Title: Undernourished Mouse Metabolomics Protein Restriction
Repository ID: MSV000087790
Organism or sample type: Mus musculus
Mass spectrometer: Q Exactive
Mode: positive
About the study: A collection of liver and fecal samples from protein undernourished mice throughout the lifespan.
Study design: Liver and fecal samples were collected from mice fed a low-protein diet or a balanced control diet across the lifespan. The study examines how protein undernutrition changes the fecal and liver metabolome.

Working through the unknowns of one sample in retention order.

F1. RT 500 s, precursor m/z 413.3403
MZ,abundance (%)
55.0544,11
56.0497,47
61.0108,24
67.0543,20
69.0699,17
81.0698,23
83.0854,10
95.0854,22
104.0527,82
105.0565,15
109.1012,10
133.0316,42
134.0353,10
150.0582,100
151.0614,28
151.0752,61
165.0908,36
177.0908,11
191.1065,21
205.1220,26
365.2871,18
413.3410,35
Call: Ion formula probably C28H45O2+. A better scan would help confirm this. Much of the strong signal is not assigned to this ion.

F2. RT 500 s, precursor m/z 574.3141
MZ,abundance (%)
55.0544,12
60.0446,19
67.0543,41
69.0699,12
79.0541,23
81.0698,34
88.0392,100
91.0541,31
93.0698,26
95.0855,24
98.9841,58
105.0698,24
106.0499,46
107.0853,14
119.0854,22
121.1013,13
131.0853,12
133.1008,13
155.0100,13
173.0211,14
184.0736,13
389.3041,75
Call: A weak lead: LPS 22:4, C28H48NO9P, [M+H]+.
Peak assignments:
389.3041 = C25H41O3+ (C3H8NO6P lost)
184.0736 = C5H15NO4P+
173.0211 = C3H10O6P+
155.0100 = C3H8O5P+
133.1008 = C10H13+
131.0853 = C10H11+
121.1013 = C9H13+
119.0854 = C9H11+
107.0853 = C8H11+
106.0499 = C3H8NO3+
105.0698 = C8H9+
98.9841 = H4O4P+
95.0855 = C7H11+
93.0698 = C7H9+
91.0541 = C7H7+
88.0392 = C3H6NO2+
81.0698 = C6H9+
79.0541 = C6H7+
69.0699 = C5H9+
67.0543 = C5H7+
60.0446 = C2H6NO+
55.0544 = C4H7+

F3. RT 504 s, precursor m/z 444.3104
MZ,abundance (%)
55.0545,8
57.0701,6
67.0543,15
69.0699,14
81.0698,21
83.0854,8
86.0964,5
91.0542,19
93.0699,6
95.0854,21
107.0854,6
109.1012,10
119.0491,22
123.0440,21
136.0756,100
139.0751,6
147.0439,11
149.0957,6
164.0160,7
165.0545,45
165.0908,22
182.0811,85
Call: A weak lead: FA 18:2 amide of tyrosine, C27H41NO4, [M+H]+.
Peak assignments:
182.0811 = C9H12NO3+
165.0908 = C10H13O2+
165.0545 = C9H9O3+
149.0957 = C10H13O+
147.0439 = C9H7O2+
139.0751 = C8H11O2+
136.0756 = C8H10NO+
123.0440 = C7H7O2+
119.0491 = C8H7O+
109.1012 = C8H13+
107.0854 = C8H11+
95.0854 = C7H11+
93.0699 = C7H9+
91.0542 = C7H7+
86.0964 = C5H12N+
83.0854 = C6H11+
81.0698 = C6H9+
69.0699 = C5H9+
67.0543 = C5H7+
57.0701 = C4H9+
55.0545 = C4H7+

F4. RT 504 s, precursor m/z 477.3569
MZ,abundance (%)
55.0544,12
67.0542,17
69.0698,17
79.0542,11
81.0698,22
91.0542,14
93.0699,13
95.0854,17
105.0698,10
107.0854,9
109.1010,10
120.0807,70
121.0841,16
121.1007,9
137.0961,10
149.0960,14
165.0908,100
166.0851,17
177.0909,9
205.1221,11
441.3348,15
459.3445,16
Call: Losses from the precursor: 2 H2O to 441.3348. Small ions: 149.0960 C10H13O+, 137.0961 C9H13O+, 121.1007 C9H13+, 120.0807 C8H10N+, 109.1010 C8H13+, 107.0854 C8H11+, 105.0698 C8H9+, 95.0854 C7H11+, 93.0699 C7H9+, 91.0542 C7H7+, 81.0698 C6H9+, 79.0542 C6H7+, 69.0698 C5H9+, 67.0542 C5H7+, 55.0544 C4H7+.

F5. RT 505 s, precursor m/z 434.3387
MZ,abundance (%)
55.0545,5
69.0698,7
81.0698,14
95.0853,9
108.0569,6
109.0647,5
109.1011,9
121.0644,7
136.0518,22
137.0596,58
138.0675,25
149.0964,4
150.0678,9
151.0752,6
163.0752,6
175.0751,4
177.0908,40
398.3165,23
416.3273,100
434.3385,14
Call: Losses from the precursor: H2O to 416.3273, 2 H2O to 398.3165. Ranked ion formulas (unconfirmed): C25H44N3O3+, score 0.65. The first would be C25H43N3O3 as [M+H]+. If C25H44N3O3+: main product ions: 416.3273 C25H42N3O2+, 398.3165 C25H40N3O+, 177.0908 C11H13O2+, 175.0751 C11H11O2+, 163.0752 C10H11O2+, 151.0752 C9H11O2+, 149.0964 C10H13O+, 137.0596 C8H9O2+, 121.0644 C8H9O+, 109.1011 C8H13+, 109.0647 C7H9O+, 95.0853 C7H11+, 81.0698 C6H9+, 69.0698 C5H9+, 55.0545 C4H7+.

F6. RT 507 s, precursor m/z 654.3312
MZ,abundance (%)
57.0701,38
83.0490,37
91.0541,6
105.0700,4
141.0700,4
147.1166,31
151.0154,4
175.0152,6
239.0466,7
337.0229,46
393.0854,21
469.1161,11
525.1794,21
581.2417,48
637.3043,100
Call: Tentatively CC(C)(C)c1ccc(OP2(=O)OCC3(CO2)COP(=O)(Oc2ccc(C(C)(C)C)cc2C(C)(C)C)OC3)c(C(C)(C)C)c1 (C33H50O8P2, [M+NH4]+).
Peak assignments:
637.3043 = C33H51O8P2+ (NH3 lost)
581.2417 = C29H43O8P2+ (C4H11N lost)
525.1794 = C25H35O8P2+ (C8H19N lost)
469.1161 = C21H27O8P2+ (C12H27N lost)
393.0854 = C15H23O8P2+
337.0229 = C11H15O8P2+
239.0466 = C11H12O4P+
175.0152 = C6H8O4P+
151.0154 = C4H8O4P+
147.1166 = C11H15+
141.0700 = C11H9+
105.0700 = C8H9+
91.0541 = C7H7+
83.0490 = C5H7O+
57.0701 = C4H9+
Chance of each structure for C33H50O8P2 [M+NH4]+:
51% CC(C)(C)c1ccc(OP2(=O)OCC3(CO2)COP(=O)(Oc2ccc(C(C)(C)C)cc2C(C)(C)C)OC3)c(C(C)(C)C)c1
49% not listed

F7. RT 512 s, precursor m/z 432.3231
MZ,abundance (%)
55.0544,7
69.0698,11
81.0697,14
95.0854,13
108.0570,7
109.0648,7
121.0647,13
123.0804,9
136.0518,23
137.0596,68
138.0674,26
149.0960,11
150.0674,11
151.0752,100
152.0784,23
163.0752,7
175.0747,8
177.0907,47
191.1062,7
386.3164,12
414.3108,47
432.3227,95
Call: Losses from the precursor: CH2O2 to 386.3164. Small ions: 149.0960 C10H13O+, 123.0804 C8H11O+, 121.0647 C8H9O+, 109.0648 C7H9O+, 95.0854 C7H11+, 81.0697 C6H9+, 69.0698 C5H9+, 55.0544 C4H7+. Ranked ion formulas (unconfirmed): C25H42N3O3+, score 0.42.

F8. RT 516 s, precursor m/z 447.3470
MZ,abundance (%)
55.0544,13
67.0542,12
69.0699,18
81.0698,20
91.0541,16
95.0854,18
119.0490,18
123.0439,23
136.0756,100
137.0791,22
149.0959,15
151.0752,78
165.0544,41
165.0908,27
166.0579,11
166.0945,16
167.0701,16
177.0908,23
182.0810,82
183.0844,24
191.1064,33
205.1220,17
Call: The ion is C28H47O4+. Class: Prenol lipids. A better scan would help confirm this.
Peak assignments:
205.1220 = C13H17O2+
191.1064 = C12H15O2+
177.0908 = C11H13O2+
167.0701 = C9H11O3+
165.0908 = C10H13O2+
165.0544 = C9H9O3+
151.0752 = C9H11O2+
149.0959 = C10H13O+
123.0439 = C7H7O2+
119.0490 = C8H7O+
95.0854 = C7H11+
91.0541 = C7H7+
81.0698 = C6H9+
69.0699 = C5H9+
67.0542 = C5H7+
55.0544 = C4H7+
